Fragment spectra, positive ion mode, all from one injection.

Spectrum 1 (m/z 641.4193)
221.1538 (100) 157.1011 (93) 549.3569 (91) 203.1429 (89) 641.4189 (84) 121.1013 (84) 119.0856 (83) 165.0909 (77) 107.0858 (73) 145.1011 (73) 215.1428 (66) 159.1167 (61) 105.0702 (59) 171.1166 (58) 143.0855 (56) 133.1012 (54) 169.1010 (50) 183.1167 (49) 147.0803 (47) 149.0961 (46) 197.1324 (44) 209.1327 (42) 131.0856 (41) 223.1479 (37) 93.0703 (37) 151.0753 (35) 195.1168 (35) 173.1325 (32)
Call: Ion formula C42H57O5+; adduct and structure open. Class: Prenol lipids. (p = 0.95). Observed at 652 s.
Possible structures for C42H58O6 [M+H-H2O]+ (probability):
- Fucoxanthin, CC(=O)OC1CC(C)(C)C(=C=CC(C)=CC=CC(C)=CC=CC=C(C)C=CC=C(C)C(=O)CC23OC2(C)CC(O)CC3(C)C)C(C)(O)C1 0.23
- none of these 0.77
Peak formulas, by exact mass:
- 93.0703 = C7H9+
- 105.0702 = C8H9+
- 107.0858 = C8H11+
- 119.0856 = C9H11+
- 121.1013 = C9H13+
- 131.0856 = C10H11+
- 133.1012 = C10H13+
- 143.0855 = C11H11+
- 145.1011 = C11H13+
- 147.0803 = C10H11O+
- 149.0961 = C10H13O+
- 151.0753 = C9H11O2+
- 157.1011 = C12H13+
- 159.1167 = C12H15+
- 165.0909 = C10H13O2+
- 169.1010 = C13H13+
- 171.1166 = C13H15+
- 173.1325 = C13H17+
- 183.1167 = C14H15+
- 195.1168 = C15H15+
- 197.1324 = C15H17+
- 203.1429 = C14H19O+
- 209.1327 = C16H17+
- 215.1428 = C15H19O+
- 221.1538 = C14H21O2+
- 223.1479 = C17H19+
- 549.3569 = C35H49O5+
- 641.4189 = C42H57O5+ precursor

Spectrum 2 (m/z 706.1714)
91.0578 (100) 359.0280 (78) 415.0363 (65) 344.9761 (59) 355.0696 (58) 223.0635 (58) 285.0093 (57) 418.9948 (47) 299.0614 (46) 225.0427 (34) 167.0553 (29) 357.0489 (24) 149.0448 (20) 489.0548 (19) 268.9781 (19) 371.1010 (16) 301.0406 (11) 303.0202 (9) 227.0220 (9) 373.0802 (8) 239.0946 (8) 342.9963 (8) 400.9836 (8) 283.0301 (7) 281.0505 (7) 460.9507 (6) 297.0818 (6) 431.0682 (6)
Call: Likely siloxane background ion. (p = 0.95). Observed at 653 s.

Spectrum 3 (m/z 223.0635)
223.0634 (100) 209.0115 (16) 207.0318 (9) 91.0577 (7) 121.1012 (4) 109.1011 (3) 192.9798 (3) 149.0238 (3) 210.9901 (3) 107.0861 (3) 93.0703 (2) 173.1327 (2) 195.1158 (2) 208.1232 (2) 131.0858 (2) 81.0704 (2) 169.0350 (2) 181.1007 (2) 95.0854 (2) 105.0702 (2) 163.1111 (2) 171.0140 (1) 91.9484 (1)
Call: Small ions: 131.0858 C10H11+, 107.0861 C8H11+, 105.0702 C8H9+, 95.0854 C7H11+, 93.0703 C7H9+, 81.0704 C6H9+. Observed at 655 s.

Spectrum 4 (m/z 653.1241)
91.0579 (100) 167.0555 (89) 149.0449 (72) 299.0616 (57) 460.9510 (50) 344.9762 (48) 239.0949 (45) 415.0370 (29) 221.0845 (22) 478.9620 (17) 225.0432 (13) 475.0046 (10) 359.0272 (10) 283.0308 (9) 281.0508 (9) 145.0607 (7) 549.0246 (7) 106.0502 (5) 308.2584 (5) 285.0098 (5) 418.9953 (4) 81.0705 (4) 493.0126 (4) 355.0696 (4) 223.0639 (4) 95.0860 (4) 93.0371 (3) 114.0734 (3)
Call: Likely siloxane background ion. (p = 0.95). Observed at 655 s.

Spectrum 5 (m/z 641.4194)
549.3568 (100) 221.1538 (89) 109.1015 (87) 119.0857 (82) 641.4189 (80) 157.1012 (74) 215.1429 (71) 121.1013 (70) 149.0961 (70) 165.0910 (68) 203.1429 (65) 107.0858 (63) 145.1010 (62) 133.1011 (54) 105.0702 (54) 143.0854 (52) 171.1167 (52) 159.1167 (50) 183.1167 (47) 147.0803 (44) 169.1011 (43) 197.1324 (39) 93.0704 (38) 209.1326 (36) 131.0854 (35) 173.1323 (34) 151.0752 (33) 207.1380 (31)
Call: Ion C42H57O5+, likely [M+H]+ of C42H56O5; structure open. Class: Prenol lipids. (p = 0.77). Observed at 664 s.
Possible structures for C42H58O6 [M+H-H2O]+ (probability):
- Fucoxanthin, CC(=O)OC1CC(C)(C)C(=C=CC(C)=CC=CC(C)=CC=CC=C(C)C=CC=C(C)C(=O)CC23OC2(C)CC(O)CC3(C)C)C(C)(O)C1 0.18
- none of these 0.82
Peak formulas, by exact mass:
- 93.0704 = C7H9+
- 105.0702 = C8H9+
- 107.0858 = C8H11+
- 109.1015 = C8H13+
- 119.0857 = C9H11+
- 121.1013 = C9H13+
- 131.0854 = C10H11+
- 133.1011 = C10H13+
- 143.0854 = C11H11+
- 145.1010 = C11H13+
- 147.0803 = C10H11O+
- 149.0961 = C10H13O+
- 151.0752 = C9H11O2+
- 157.1012 = C12H13+
- 159.1167 = C12H15+
- 165.0910 = C10H13O2+
- 169.1011 = C13H13+
- 171.1167 = C13H15+
- 173.1323 = C13H17+
- 183.1167 = C14H15+
- 197.1324 = C15H17+
- 203.1429 = C14H19O+
- 207.1380 = C13H19O2+
- 209.1326 = C16H17+
- 215.1429 = C15H19O+
- 221.1538 = C14H21O2+
- 549.3568 = C35H49O5+
- 641.4189 = C42H57O5+ precursor

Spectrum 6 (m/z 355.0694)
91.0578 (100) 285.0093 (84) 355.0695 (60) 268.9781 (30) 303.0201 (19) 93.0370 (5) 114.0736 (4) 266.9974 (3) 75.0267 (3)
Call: Likely siloxane background ion. (p = 0.95). Observed at 666 s.

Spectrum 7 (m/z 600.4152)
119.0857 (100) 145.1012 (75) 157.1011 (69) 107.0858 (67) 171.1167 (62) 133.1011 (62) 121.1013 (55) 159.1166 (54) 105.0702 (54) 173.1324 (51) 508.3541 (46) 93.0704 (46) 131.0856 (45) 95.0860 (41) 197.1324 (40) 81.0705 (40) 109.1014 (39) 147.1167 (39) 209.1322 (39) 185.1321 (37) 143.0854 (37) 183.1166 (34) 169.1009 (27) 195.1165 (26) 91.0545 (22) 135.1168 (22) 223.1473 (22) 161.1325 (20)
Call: Small ions: 173.1324 C13H17+, 171.1167 C13H15+, 161.1325 C12H17+, 159.1166 C12H15+, 157.1011 C12H13+, 147.1167 C11H15+, 145.1012 C11H13+, 143.0854 C11H11+, 135.1168 C10H15+, 133.1011 C10H13+, 131.0856 C10H11+, 121.1013 C9H13+, 119.0857 C9H11+, 109.1014 C8H13+, 107.0858 C8H11+, 105.0702 C8H9+, 95.0860 C7H11+, 93.0704 C7H9+, 91.0545 C7H7+, 81.0705 C6H9+. Often a marker: 91.0545 (benzyl or tropylium); isomers are possible. Observed at 666 s.

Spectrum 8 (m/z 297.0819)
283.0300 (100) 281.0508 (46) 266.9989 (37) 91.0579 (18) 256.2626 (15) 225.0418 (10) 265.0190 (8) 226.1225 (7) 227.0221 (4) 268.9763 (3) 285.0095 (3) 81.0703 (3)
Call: Probably not a sample metabolite as such: iron adduct ion, FeC10H25O4S+. (p = 0.68). Observed at 669 s.

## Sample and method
Source given for the study: environmental samples
Acquired on: Q Exactive
Preparation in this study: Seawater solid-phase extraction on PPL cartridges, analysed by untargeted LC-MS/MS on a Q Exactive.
Material: coastal sea water DOM
Extract: PPL solid-phase extraction
Project: Coastla Survey from Algoa Bay South Africa
Repository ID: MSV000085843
